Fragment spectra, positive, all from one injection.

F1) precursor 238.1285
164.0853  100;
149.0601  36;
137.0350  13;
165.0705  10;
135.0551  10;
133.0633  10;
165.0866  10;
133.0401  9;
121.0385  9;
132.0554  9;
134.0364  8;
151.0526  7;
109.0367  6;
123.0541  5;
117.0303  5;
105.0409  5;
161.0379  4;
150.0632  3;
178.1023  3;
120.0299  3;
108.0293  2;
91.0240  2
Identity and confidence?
By mass alone: 132.0554 C7H6N3+. Formula: undetermined. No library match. Observed at 16 s.

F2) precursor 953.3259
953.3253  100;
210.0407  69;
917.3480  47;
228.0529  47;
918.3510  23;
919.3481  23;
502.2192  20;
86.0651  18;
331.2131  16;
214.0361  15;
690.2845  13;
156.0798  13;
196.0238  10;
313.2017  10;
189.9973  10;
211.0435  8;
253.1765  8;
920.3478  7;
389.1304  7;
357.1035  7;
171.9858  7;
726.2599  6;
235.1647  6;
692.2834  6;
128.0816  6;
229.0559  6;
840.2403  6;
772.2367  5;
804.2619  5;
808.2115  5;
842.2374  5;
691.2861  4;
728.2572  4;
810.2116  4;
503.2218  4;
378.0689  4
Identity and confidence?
Neutral losses: HCl to 917.3480. By mass alone: 128.0816 C5H10N3O+. Formula: undetermined. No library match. Observed at 37 s.

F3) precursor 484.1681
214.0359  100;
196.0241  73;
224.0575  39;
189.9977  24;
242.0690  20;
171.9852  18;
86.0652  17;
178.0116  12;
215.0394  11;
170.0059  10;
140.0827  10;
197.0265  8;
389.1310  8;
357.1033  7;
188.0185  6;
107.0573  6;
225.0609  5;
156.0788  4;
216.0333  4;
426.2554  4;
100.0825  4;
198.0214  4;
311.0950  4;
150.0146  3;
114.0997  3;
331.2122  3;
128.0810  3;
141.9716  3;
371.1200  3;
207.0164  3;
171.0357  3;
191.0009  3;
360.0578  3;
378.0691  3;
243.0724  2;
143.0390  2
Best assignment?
Formula: undetermined. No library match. Observed at 49 s.

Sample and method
Sample origin: Lyngbya sp.
Acquired on: impact HD
Study design: Crude extracts of field-collected -cultured Moorena bouillonii and related Lyngbya cyanobacteria from many tropical sites were profiled by LC-MS/MS for molecular networking. Samples include QC and analysis blanks; sites include shrimp-associated and non-associated collections.
Latitude and longitude as deposited: 10.26 S, 150.77 E
Material: cyanobacterial biomass
Shrimp association: shrimp
Extract: dichloromethane-methanol (2:1)
Setting: Papua New Guinea
Title: Moorena bouillonii extracts
MassIVE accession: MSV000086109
